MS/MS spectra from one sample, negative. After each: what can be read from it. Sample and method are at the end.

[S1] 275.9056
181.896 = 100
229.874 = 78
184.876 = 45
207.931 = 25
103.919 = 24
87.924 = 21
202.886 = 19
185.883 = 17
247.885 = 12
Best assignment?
Likely inorganic or metal-containing ion. The spectrum may be mixed. Retention time: 4.4 min. Energy setting: 40.

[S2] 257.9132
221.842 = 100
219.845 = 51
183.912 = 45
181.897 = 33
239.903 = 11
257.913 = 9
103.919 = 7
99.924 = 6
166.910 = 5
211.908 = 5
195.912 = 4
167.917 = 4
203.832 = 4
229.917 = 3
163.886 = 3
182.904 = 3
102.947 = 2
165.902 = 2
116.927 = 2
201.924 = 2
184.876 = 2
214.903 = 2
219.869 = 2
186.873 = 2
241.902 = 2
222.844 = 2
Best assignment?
Likely inorganic or metal-containing ion. The spectrum may be mixed. Retention time: 4.4 min. Energy setting: 40.

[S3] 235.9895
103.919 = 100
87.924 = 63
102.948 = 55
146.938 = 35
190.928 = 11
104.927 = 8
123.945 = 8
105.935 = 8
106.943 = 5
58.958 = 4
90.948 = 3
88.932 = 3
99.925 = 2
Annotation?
Likely inorganic or metal-containing ion. The spectrum may be mixed. Retention time: 4.4 min. Energy setting: 40.

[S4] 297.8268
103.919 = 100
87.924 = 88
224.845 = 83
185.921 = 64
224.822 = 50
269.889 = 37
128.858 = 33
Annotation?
Likely inorganic or metal-containing ion. The spectrum may be mixed. Retention time: 4.4 min. Energy setting: 40.

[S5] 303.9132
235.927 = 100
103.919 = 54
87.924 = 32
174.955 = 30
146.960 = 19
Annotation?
Likely inorganic or metal-containing ion. Retention time: 4.4 min. Energy setting: 40.

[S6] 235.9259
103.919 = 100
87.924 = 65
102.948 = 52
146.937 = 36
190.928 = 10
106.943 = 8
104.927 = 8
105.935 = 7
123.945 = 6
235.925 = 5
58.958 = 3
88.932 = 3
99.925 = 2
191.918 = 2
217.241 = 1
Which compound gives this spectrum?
Likely inorganic or metal-containing ion. Retention time: 4.4 min. Energy setting: 40.

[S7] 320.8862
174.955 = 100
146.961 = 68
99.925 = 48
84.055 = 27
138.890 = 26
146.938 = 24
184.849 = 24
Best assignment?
Likely inorganic or metal-containing ion. Retention time: 4.4 min. Energy setting: 40.

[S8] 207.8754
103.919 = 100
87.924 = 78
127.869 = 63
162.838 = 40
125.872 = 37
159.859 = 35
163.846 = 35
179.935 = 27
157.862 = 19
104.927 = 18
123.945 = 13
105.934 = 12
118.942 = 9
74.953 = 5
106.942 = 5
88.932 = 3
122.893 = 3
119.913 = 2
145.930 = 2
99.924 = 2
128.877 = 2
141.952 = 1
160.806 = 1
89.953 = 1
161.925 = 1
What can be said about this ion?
Likely inorganic or metal-containing ion. The spectrum may be mixed. Retention time: 4.4 min. Energy setting: 40.

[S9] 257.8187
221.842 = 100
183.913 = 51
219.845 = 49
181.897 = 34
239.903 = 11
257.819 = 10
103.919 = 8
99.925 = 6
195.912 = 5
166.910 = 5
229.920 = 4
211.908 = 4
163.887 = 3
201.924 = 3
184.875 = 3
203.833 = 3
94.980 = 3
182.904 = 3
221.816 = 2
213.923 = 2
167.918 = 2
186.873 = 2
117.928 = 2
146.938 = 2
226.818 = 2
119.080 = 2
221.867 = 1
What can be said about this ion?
Likely inorganic or metal-containing ion. The spectrum may be mixed. Retention time: 4.4 min. Energy setting: 40.

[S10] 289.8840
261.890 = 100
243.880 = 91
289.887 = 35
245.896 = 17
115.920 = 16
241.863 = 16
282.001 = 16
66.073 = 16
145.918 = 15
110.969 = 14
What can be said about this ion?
Likely inorganic or metal-containing ion. Retention time: 4.4 min. Energy setting: 40.

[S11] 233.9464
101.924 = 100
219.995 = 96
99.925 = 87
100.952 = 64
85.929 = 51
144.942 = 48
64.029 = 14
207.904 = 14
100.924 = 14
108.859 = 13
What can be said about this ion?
Likely inorganic or metal-containing ion. The spectrum may be mixed. Retention time: 4.4 min. Energy setting: 40.

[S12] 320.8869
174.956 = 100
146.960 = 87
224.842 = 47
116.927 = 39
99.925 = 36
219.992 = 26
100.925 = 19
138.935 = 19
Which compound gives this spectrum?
Likely inorganic or metal-containing ion. Retention time: 4.4 min. Energy setting: 40.

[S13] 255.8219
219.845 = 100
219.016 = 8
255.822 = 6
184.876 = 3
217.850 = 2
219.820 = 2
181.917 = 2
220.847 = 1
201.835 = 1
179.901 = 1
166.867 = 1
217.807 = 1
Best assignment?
Likely inorganic or metal-containing ion. Retention time: 4.4 min. Energy setting: 40.

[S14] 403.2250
267.232 = 100 = C17H31O2-
78.958 = 92 = O3P-
152.995 = 24 = C3H6O5P-
134.047 = 23
311.964 = 21
262.327 = 20
267.963 = 20
Best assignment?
Likely formula C20H37O6P ([M-H]-, ion C20H36O6P-). This scan alone may not settle the call. The spectrum may be mixed. Retention time: 4.4 min. Energy setting: 40.
Structure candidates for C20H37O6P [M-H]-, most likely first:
  CCCCCCC1CC1CCCCCCCC(=O)OCC1COP(=O)(O)O1: 34%
  none of these: 66%

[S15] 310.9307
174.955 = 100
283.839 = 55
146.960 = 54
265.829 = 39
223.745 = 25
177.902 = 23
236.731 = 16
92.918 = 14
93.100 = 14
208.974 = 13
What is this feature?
Likely inorganic or metal-containing ion. Retention time: 4.4 min. Energy setting: 40.

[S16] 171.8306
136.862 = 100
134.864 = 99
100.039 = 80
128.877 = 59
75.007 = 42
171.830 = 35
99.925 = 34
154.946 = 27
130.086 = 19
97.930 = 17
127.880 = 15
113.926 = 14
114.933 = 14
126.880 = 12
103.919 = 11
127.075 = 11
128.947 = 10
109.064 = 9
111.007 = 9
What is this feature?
Likely inorganic or metal-containing ion. The spectrum may be mixed. Retention time: 4.4 min. Energy setting: 40.

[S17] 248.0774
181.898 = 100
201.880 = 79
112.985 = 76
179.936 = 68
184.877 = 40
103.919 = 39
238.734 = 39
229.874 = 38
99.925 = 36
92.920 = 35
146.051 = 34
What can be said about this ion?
Likely inorganic or metal-containing ion. The spectrum may be mixed. Retention time: 4.5 min. Energy setting: 40.

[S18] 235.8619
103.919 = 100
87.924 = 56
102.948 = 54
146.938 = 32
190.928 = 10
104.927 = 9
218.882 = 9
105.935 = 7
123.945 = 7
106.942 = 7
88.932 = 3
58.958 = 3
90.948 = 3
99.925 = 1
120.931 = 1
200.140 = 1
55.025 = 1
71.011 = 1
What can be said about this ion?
Likely inorganic or metal-containing ion. The spectrum may be mixed. Retention time: 4.5 min. Energy setting: 40.

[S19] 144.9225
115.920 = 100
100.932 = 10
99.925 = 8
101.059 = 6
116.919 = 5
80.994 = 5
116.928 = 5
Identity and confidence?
Likely iron adduct ion: FeC2HO4-. Retention time: 4.5 min. Energy setting: 40.

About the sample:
Species: Edwardsiella tarda
Mass spectrometer: Agilent 6470A
Preparation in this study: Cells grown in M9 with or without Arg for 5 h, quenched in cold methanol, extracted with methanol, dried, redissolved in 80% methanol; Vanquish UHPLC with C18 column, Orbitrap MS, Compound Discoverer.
Sample: material: Bacterial cells; medium: M9 minimal medium; strain: ATCC 15947; treatment: exogenous L-arginine; time: 5 h
Dataset: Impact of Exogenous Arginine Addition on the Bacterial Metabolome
